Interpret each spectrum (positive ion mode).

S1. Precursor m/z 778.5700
strong (>30%): 184.075
medium (5-30%): 79.056 81.072 83.087 86.099 91.056 93.071 95.087 [C7H11+] 105.072 109.103 113.072 119.088 125.001 131.087 185.079 294.316 [C20H40N+] 385.274 386.277 387.291 [C25H39O3+] 392.296 [C27H38NO+] 693.996 778.576 [C45H81NO7P+ precursor]
weak (<5%): 85.102 107.088 118.125 121.104 133.103 143.088 145.101 147.118 161.136 307.300 635.543 639.571 641.557 776.560
Result: Best ion formula, uncertain: C45H81NO7P+. A better scan would help confirm this. Observed at 7.1 min.

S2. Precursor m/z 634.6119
strong (>30%): 262.254 [C18H32N+]
medium (5-30%): 82.068 93.072 184.074 250.254 [C17H32N+] 263.259 264.263 280.266 616.597
weak (<5%): 79.056 83.087 84.094 94.066 97.104 107.085 108.084 161.897 354.376 598.587 617.487 617.613
Result: A weak lead: Cer 41:2;O2, C41H79NO3, [M+H]+. A better scan would help confirm this. Observed at 7.1 min.

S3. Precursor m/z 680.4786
strong (>30%): 251.046 [C12H12O4P+] 327.078 [C18H16O4P+] 383.142 [C22H24O4P+] 439.204 [C26H32O4P+] 495.268 [C30H40O4P+] 496.271 551.330 [C34H48O4P+] 607.392 [C38H56O4P+ (loss of C4H11N)]
medium (5-30%): 91.057 147.120 184.078 266.288 328.083 384.146 385.144 440.203 495.212 552.331 608.391 [C37H55NO4P+ (loss of C5H12)] 609.395 663.453 [C42H64O4P+ (loss of NH3)] 664.462 [C42H65O4P+•]
weak (<5%): 125.000 185.076 252.048 260.106 297.880 307.109 [C16H20O4P+] 309.121 441.217 [C26H34O4P+] 497.275 552.167 607.306 610.399 665.452 677.404
Result: Best ion formula, uncertain: C42H67NO4P+. Likely class: Organic phosphoric acids and derivatives. Observed at 7.1 min.

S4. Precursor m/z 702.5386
strong (>30%): 83.088 95.088 184.074 339.290 [C21H39O3+]
medium (5-30%): 79.056 81.071 [C6H9+] 82.068 83.050 [C5H7O+] 86.098 93.073 97.068 97.104 98.986 123.084 123.114 124.999 135.118 149.146 240.243 264.278 266.283 279.266 282.277 283.287 308.298 311.306 313.277 [C22H35N+•] 327.080 337.274 [C21H37O3+] 340.293 364.266 [C25H34NO+] 439.206 462.302 565.509 579.960 602.496
Result: A weak lead: PE O-34:2, C39H76NO7P, [M+H]+. A better scan would help confirm this. Observed at 7.2 min.

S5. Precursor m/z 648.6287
strong (>30%): 264.270 [C18H34N+]
medium (5-30%): 81.073 82.067 95.087 96.083 252.269 [C17H34N+] 262.254 [C18H32N+] 263.259 265.274 282.282 630.623
weak (<5%): 79.056 93.073 95.075 107.086 125.002 184.075 280.266 283.284 631.620
Result: C42H82NO3+; most likely C42H81NO3 as [M+H]+. No structure assigned. Likely class: Sphingolipids. A better scan would help confirm this. Observed at 7.2 min.

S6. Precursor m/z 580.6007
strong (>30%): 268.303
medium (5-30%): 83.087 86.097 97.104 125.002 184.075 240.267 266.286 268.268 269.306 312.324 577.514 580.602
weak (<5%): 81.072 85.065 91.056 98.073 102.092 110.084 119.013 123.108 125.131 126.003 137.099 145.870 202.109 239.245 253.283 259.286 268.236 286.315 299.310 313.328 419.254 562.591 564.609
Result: Composition C38H78NO2+; not identified further. A better scan would help confirm this. Much of the strong signal is not assigned to this ion. Observed at 7.4 min.

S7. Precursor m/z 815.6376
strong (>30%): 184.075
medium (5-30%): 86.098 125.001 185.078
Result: Probably PC 38:2, C46H88NO8P, as [M+H]+. The selected precursor is its M+1 isotope peak. Observed at 7.5 min.

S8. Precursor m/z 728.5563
strong (>30%): 86.098 184.075
medium (5-30%): 79.056 81.072 83.088 93.072 97.103 125.001 337.278 [C24H35N+•]
weak (<5%): 77.042 91.057 95.088 97.068 98.987 119.089 123.119 133.105 143.007 180.024 271.154 279.273 294.323 339.290 361.275 362.277 587.543 685.431
Result: Best ion formula, uncertain: C41H79NO7P+. A better scan would help confirm this. Observed at 7.6 min.

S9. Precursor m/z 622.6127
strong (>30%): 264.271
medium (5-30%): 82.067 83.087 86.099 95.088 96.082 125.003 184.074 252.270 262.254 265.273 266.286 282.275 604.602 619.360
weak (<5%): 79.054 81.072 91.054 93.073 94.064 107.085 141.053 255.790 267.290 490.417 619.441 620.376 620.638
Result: Composition C40H80NO3+; not identified further. A better scan would help confirm this. Observed at 7.8 min.

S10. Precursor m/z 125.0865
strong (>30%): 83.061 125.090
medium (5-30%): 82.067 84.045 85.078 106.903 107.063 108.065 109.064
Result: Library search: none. Formula: undetermined. Observed at 7.8 min.

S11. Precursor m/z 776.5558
strong (>30%): 184.075
medium (5-30%): 79.056 81.073 86.099 91.056 93.072 95.088 105.072 119.089 125.002 185.079 294.315 [C20H40N+] 385.276 387.291 [C25H39O3+] 392.290 [C20H43NO4P+] 693.991
weak (<5%): 80.059 83.087 85.102 95.052 97.104 107.089 117.071 129.072 131.088 133.103 135.118 149.135 233.978 243.943 307.301 354.280 386.277 603.538 633.566 773.632
Result: Best ion formula, uncertain: C45H79NO7P+. A better scan would help confirm this. Observed at 7.9 min.

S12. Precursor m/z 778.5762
strong (>30%): 184.075
medium (5-30%): 79.058 81.071 86.099 91.056 93.072 95.087 [C7H11+] 105.072 109.106 121.104 125.002 131.086 [C10H11+] 133.104 294.320 385.276 [C25H37O3+] 387.289 [C25H39O3+] 388.292 693.995
weak (<5%): 83.088 85.103 87.046 97.065 [C6H9O+] 98.987 105.049 117.070 119.088 135.118 [C10H15+] 149.134 185.077 233.989 307.301 [C21H39O+] 386.284 389.304 [C25H41O3+] 392.292 638.562 [C39H77NO3P+] 736.033
Result: Composition C45H81NO7P+; not identified further. Likely class: Glycerophospholipids. A better scan would help confirm this. Observed at 8.0 min.

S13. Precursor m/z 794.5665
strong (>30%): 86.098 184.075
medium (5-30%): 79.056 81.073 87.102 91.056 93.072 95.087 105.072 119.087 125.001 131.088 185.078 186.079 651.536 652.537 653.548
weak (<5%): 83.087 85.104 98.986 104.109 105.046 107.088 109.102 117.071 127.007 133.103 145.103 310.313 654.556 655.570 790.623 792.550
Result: Composition C45H81NO8P+; not identified further. A better scan would help confirm this. Observed at 8.1 min.

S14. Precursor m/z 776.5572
strong (>30%): 184.074
medium (5-30%): 79.057 81.071 86.097 [C5H12N+] 91.056 93.072 95.089 107.090 119.087 125.002 185.076 294.315 [C20H40N+] 385.273 693.992
weak (<5%): 83.088 96.095 98.986 105.050 105.072 109.103 131.087 133.103 171.119 252.977 307.296 386.281 387.280 389.312 390.278 392.295 393.302 561.967 562.012 632.564 694.988 774.600
Result: Composition C45H79NO7P+; not identified further. Likely class: Glycerophospholipids. A better scan would help confirm this. Observed at 8.4 min.

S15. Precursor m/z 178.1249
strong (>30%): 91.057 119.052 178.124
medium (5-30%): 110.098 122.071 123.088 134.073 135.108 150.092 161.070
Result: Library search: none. Tentative formulas, best first: C8H20NOS+ (40% of fragment height). Mass differences fit C2H4 to 150.092, C3H9N to 119.052. Small ions: 150.092 C9H12NO+. Observed at 8.5 min.

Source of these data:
Organism or sample type: Mus musculus
Acquired on: maXis
Preparation in this study: Two-step extraction: 50% methanol then 3:1 dichloromethane:methanol. Kinetex C8 50x2.1 mm column, water and acetonitrile with 0.1% formic acid, maXis QTOF mass spectrometer.
This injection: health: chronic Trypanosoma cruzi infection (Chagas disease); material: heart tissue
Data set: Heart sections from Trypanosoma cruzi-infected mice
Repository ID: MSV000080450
